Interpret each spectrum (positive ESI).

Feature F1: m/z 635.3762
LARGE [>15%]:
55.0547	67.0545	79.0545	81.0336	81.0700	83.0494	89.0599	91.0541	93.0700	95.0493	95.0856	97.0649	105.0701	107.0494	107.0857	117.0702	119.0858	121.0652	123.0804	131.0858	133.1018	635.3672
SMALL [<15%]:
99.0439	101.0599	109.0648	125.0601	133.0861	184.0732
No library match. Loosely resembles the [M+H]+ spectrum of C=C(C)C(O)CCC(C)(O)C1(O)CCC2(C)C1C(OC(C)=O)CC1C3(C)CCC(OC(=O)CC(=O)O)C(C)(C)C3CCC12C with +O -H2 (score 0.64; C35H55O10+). Candidate ion formulas, none certain: C35H55O10+ (100% of fragment height). Low-mass fragments fit 95.0493 C6H7O+, 91.0541 C7H7+, 83.0494 C5H7O+, 81.0336 C5H5O+, 79.0545 C6H7+. RT = 4.3 min

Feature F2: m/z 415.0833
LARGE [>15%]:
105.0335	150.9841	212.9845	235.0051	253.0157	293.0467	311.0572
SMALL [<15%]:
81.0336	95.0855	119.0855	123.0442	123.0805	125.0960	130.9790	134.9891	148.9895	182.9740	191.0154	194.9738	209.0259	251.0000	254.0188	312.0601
Likely iron adduct ion: FeC17H26NO5Cl+. Confidence 0.63. RT = 4.3 min

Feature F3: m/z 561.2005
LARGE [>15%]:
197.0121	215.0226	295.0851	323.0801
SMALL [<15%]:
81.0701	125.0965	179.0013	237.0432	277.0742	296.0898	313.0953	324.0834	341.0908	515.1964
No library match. Candidate ion formulas, none certain: C26H33N4O8S+ (100% of fragment height). RT = 4.3 min

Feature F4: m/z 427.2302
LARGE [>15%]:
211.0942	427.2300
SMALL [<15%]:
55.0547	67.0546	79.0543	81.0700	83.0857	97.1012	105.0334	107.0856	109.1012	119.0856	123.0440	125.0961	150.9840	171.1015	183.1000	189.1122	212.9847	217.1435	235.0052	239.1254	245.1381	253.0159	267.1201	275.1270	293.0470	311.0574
Best ion formula, uncertain: C20H36NaO8+. RT = 4.3 min

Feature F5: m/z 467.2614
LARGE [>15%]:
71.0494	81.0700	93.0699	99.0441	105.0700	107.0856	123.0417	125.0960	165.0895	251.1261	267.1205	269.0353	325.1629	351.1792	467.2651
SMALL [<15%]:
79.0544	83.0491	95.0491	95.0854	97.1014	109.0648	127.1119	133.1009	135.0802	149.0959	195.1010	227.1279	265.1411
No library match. No formula scored well. Low-mass fragments fit 107.0856 C8H11+, 105.0700 C8H9+, 99.0441 C5H7O2+, 93.0699 C7H9+, 71.0494 C4H7O+. RT = 4.4 min

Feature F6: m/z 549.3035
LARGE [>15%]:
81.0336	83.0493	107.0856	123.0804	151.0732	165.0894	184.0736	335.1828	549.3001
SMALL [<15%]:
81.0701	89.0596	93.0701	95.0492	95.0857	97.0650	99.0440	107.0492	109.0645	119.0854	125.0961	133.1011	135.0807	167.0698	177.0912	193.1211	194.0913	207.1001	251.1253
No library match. No formula scored well. Low-mass fragments fit 107.0856 C8H11+, 95.0492 C6H7O+, 93.0701 C7H9+, 83.0493 C5H7O+, 81.0336 C5H5O+. RT = 4.4 min

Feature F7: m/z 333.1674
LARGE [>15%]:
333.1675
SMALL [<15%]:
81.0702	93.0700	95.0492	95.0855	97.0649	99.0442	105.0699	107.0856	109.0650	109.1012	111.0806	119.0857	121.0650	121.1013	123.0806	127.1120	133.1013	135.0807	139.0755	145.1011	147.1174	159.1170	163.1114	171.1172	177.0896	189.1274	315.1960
Fragments: 109.0650 C7H9O+, 107.0856 C8H11+, 95.0492 C6H7O+. Best ion formula, uncertain: C17H26NaO5+. Confidence 0.56. RT = 4.4 min

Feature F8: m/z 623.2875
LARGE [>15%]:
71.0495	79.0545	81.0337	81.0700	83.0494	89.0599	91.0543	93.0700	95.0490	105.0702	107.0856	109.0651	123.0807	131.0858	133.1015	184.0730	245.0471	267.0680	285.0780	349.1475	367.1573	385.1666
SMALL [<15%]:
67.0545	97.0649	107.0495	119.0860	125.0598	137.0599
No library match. Candidate ion formulas, none certain: C32H47O10S+ (100% of fragment height). The first would be C32H46O10S as [M+H]+. Assuming C32H47O10S+: fragments: 267.0680 C13H15O4S+, 245.0471 C10H13O5S+, 83.0494 C5H7O+. RT = 4.4 min

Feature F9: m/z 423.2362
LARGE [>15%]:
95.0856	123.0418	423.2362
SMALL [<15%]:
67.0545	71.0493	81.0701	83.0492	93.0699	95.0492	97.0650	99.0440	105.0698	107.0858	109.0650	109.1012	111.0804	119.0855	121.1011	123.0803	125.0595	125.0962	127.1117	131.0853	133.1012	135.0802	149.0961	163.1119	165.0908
Best ion formula, uncertain: C21H36NaO7+. Another ion of the same compound would help confirm this. Confidence 0.63. RT = 4.4 min

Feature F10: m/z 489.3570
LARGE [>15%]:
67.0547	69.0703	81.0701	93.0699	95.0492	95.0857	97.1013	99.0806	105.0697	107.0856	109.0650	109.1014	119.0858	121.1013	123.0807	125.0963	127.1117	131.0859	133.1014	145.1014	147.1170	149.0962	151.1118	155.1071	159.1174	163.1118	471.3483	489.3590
Ion formula C30H49O5+; adduct and structure open. A better scan would help confirm this. Confidence 0.98. RT = 4.4 min

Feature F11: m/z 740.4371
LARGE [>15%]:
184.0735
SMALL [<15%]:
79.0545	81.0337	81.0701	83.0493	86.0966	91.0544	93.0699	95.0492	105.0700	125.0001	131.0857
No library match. Candidate ion formulas, none certain: C42H62NO10+ (93% of fragment height). Low-mass fragments fit 91.0544 C7H7+, 86.0966 C5H12N+, 83.0493 C5H7O+, 81.0337 C5H5O+, 79.0545 C6H7+. RT = 4.4 min

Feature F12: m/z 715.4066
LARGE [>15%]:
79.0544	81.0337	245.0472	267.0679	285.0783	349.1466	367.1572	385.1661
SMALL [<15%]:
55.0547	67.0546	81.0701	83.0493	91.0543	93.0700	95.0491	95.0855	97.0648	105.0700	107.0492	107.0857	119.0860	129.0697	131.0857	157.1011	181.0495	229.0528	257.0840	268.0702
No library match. No formula scored well. Low-mass fragments fit 95.0491 C6H7O+, 91.0543 C7H7+, 83.0493 C5H7O+, 81.0337 C5H5O+, 79.0544 C6H7+. RT = 4.4 min

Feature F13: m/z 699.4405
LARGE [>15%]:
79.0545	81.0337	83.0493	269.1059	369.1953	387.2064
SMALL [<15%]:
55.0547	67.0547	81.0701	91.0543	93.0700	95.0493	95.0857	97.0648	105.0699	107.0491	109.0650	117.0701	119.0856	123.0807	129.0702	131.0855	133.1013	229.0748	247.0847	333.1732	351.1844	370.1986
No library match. No formula scored well. Low-mass fragments fit 95.0493 C6H7O+, 91.0543 C7H7+, 83.0493 C5H7O+, 81.0337 C5H5O+, 79.0545 C6H7+. RT = 4.4 min

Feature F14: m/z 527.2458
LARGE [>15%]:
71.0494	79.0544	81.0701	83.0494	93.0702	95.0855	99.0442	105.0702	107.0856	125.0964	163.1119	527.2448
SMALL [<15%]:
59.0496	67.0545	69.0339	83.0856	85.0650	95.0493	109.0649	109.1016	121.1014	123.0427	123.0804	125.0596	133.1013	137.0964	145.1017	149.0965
Best ion formula, uncertain: C24H40NaO11+. Another ion of the same compound would help confirm this. Confidence 0.75. RT = 4.4 min

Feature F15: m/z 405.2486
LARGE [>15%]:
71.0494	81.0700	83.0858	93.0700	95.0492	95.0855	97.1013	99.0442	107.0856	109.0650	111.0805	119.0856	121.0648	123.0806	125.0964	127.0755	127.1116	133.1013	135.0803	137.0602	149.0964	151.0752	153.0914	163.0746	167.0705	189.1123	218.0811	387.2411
Fragments: 189.1123 C9H17O4+, 167.0705 C9H11O3+, 107.0856 C8H11+, 97.1013 C7H13+. Best ion formula, uncertain: C20H37O8+. RT = 4.4 min

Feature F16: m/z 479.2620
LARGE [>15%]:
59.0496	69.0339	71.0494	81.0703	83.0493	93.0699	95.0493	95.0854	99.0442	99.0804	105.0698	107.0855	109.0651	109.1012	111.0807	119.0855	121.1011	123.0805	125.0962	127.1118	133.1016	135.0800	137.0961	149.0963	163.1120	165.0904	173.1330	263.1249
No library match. Candidate ion formulas, none certain: C26H39O8+ (95% of fragment height); C24H40NaO8+ (100% of fragment height). Low-mass fragments fit 127.1118 C8H15O+, 107.0855 C8H11+, 99.0442 C5H7O2+, 93.0699 C7H9+, 59.0496 C3H7O+. RT = 4.4 min

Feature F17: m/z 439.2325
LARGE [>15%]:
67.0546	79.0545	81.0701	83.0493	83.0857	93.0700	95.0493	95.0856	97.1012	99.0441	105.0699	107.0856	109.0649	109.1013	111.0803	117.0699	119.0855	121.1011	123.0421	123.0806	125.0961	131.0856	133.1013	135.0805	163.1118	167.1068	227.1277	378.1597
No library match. Candidate ion formulas, none certain: C23H35O8+ (95% of fragment height). Assuming C23H35O8+: assigned ions: 111.0803 C7H11O+, 107.0856 C8H11+, 95.0856 C7H11+, 93.0700 C7H9+. RT = 4.4 min

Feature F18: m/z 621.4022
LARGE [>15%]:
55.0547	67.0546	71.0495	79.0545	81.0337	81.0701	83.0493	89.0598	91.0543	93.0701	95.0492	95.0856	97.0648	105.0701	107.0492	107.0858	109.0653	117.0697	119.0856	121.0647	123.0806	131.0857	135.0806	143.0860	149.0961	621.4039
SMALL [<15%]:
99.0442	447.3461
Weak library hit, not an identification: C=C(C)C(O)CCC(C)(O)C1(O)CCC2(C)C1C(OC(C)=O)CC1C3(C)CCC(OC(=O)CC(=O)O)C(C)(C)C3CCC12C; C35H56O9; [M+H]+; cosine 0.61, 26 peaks. Candidate ion formulas, none certain: C34H58N2O6P+ (100% of fragment height). Low-mass fragments fit 95.0492 C6H7O+, 83.0493 C5H7O+, 81.0701 C6H9+, 81.0337 C5H5O+, 79.0545 C6H7+. RT = 4.4 min

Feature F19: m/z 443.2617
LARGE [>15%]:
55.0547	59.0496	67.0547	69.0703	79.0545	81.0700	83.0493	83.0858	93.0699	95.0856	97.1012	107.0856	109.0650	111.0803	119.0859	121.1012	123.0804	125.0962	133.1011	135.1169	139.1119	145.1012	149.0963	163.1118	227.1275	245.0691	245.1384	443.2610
Best ion formula, uncertain: C23H39O8+. A better scan would help confirm this. Confidence 0.69. RT = 4.4 min

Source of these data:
MS platform: Q Exactive
Run type: blank
Method: C18 RP-UHPLC Q Exactive positive
Dataset: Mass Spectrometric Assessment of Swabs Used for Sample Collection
